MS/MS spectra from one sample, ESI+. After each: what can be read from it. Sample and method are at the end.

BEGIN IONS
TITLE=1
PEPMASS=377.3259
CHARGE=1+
57.0702 42 C4H9+
71.0858 37 C5H11+
82.0391 4
85.0647 6 C5H9O+
85.1013 18 C6H13+
89.0597 100
90.9768 19
93.9368 4
103.9132 4
107.0701 5 C4H11O3+
110.1111 4
127.9465 4
133.0860 32
149.0234 17
151.0971 14 C6H15O4+
170.0594 5
195.1223 26 C8H19O5+
255.2326 16
262.7372 5
375.7720 4
END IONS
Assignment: Tentatively 2-[2-[2-(2-tridecoxyethoxy)ethoxy]ethoxy]ethanol, CCCCCCCCCCCCCOCCOCCOCCOCCO or a related isomer (C21H44O5, [M+H]+). Confidence 0.56. Observed at 452 s.
Candidates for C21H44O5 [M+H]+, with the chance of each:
2-[2-[2-(2-tridecoxyethoxy)ethoxy]ethoxy]ethanol, CCCCCCCCCCCCCOCCOCCOCCOCCO (56%)
not listed (44%)

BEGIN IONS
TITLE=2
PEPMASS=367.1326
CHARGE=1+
50.0035 2
90.9768 11
117.9994 2
197.0598 100 C13H9O2+
199.1684 2
364.7046 2
367.1321 41 precursor
END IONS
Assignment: Tentatively bis(4-phenoxyphenyl)methanone, O=C(c1ccc(Oc2ccccc2)cc1)c1ccc(Oc2ccccc2)cc1 (C25H18O3, [M+H]+). Confidence 0.65. Observed at 453 s.
Candidates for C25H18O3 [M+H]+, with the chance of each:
bis(4-phenoxyphenyl)methanone, O=C(c1ccc(Oc2ccccc2)cc1)c1ccc(Oc2ccccc2)cc1 (65%)
not listed (35%)

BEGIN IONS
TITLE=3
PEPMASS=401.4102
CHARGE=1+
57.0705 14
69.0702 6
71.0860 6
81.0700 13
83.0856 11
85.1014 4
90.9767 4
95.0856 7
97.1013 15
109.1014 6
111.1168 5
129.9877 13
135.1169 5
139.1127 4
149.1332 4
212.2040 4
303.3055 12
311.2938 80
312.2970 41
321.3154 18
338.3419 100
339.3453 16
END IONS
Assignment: Low-mass fragments fit 111.1168 C8H15+, 109.1014 C8H13+, 97.1013 C7H13+, 95.0856 C7H11+, 83.0856 C6H11+, 81.0700 C6H9+, 71.0860 C5H11+, 69.0702 C5H9+, 57.0705 C4H9+. Observed at 456 s.

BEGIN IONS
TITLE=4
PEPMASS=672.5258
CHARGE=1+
57.0704 9 C4H9+
71.0859 25 C5H11+
82.0206 5
87.0441 6 C4H7O2+
89.0598 100 C4H9O2+
115.0990 7
120.9305 5
133.0860 51 C6H13O3+
177.1122 13 C8H17O4+
312.7834 6
369.0426 6
644.6537 7
658.1011 7
END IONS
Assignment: Tentatively CCCCCCCCCCCCCCOCCOCCOCCOCCOCCOCCOCCOCCOCCOCCO or a related isomer (C34H70O11, [M+NH4]+). Class: Organooxygen compounds. Confidence 0.52. Observed at 465 s.
Candidates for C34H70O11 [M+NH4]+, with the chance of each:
CCCCCCCCCCCCCCOCCOCCOCCOCCOCCOCCOCCOCCOCCOCCO (52%)
not listed (48%)

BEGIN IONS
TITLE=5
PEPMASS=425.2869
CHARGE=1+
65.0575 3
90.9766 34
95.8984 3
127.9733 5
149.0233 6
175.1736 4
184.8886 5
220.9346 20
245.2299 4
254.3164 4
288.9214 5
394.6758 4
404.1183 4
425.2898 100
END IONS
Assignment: Best ion formula, uncertain: C22H42NaO6+. This ion alone may not settle the call. Observed at 478 s.

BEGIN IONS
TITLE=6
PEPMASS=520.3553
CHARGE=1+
57.0705 7 C4H9+
90.9766 11
121.9959 6
145.1115 5
174.1273 7 C12H16N+
204.1207 6
234.2171 6
251.0470 46 C12H12O4P+
285.1466 5
307.1094 66 C16H20O4P+
308.1127 7
363.1724 100 C20H28O4P+
364.1775 8
419.2346 39 C24H36O4P+
475.2963 22 C28H44O4P+ loss of C2H7N
492.4052 8
END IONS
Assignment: Best ion formula, uncertain: C30H51NO4P+. Confidence 0.63. Observed at 496 s.
Candidates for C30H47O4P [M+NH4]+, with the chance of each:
bis(2,4-ditert-butylphenyl) ethyl phosphate, CCOP(=O)(Oc1ccc(C(C)(C)C)cc1C(C)(C)C)Oc1ccc(C(C)(C)C)cc1C(C)(C)C (38%)
not listed (62%)

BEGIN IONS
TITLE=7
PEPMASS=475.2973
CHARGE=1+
57.0704 17 C4H9+
68.9755 3
138.0844 3
149.8772 3
200.0386 3
251.0468 74 C12H12O4P+
252.0496 4
307.1084 70 C16H20O4P+
308.1107 4
363.1726 100 C20H28O4P+
364.1775 14
419.2360 16 C24H36O4P+ loss of C4H8
END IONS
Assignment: Likely formula C28H43O4P ([M+H]+, ion C28H44O4P+). Confidence 0.90. Observed at 496 s.
Candidates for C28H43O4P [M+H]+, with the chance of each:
bis(2,4-ditert-butylphenyl) hydrogen phosphate, CC(C)(C)c1ccc(OP(=O)(O)Oc2ccc(C(C)(C)C)cc2C(C)(C)C)c(C(C)(C)C)c1 (30%)
bis(2,6-ditert-butylphenyl) hydrogen phosphate, CC(C)(C)c1cccc(C(C)(C)C)c1OP(=O)(O)Oc1c(C(C)(C)C)cccc1C(C)(C)C (7%)
CC(C)(C)CC(C)(C)c1ccc(OP(=O)(O)Oc2ccc(C(C)(C)CC(C)(C)C)cc2)cc1 (4%)
bis(3,5-ditert-butylphenyl) hydrogen phosphate, CC(C)(C)c1cc(OP(=O)(O)Oc2cc(C(C)(C)C)cc(C(C)(C)C)c2)cc(C(C)(C)C)c1 (3%)
not listed (56%)

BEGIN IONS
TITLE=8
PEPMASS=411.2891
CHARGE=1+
53.9732 2
57.0704 4 C4H9+
80.9483 8
90.9768 4
128.1071 22
129.9874 4
140.0675 3
145.1334 8
184.8891 3
309.3264 10
313.1796 8 C20H25O3+ loss of C7H14
355.2267 100 C23H31O3+ loss of C4H8
356.2302 14
END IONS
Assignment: Best ion formula, uncertain: C27H39O3+. Confidence 0.78. Observed at 520 s.

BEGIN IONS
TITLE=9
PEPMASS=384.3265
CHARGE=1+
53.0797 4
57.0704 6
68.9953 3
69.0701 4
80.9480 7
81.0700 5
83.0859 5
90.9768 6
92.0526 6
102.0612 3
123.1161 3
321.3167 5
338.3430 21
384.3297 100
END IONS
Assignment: Low-mass fragments fit 83.0859 C6H11+, 81.0700 C6H9+, 69.0701 C5H9+, 57.0704 C4H9+. Observed at 522 s.

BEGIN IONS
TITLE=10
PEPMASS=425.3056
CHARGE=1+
57.0703 100 C4H9+
81.0700 6 C6H9+
90.9763 6
109.1011 4
167.0708 5 C9H11O3+
170.1543 18
184.8899 6
211.1120 30 C15H15O+
267.1739 15 C19H23O+
282.2777 8
284.8171 4
321.2203 7 C23H29O+
369.2424 21 C24H33O3+ loss of C4H8
369.3733 4
425.3113 4
END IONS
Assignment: Best ion formula, uncertain: C28H41O3+. Confidence 0.57. Observed at 524 s.

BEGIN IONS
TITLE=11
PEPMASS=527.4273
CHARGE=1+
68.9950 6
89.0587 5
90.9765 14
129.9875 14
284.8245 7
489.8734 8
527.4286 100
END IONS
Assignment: Composition C29H60NaO6+; not identified further. This ion alone may not settle the call. Observed at 565 s.

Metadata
Run details: blank injection
